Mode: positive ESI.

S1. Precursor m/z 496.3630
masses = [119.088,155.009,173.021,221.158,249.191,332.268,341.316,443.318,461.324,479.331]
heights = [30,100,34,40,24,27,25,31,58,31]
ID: Ion formula probably C28H50NO6+. Another ion of the same compound would help confirm this. Eluted at 8.5 min.

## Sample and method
Organism: Mus musculus
Instrument: maXis
Run details: material: feces; method: reverse phase C18, ESI positive, maXis Impact HD; treatment: high-fat diet; strain: C57Bl/6; extract: ethanol-water (9:1); time: 6 months; genotype: Cd8a knockout; health: NASH, obesity, CD8KO; antibiotics: none
Dataset: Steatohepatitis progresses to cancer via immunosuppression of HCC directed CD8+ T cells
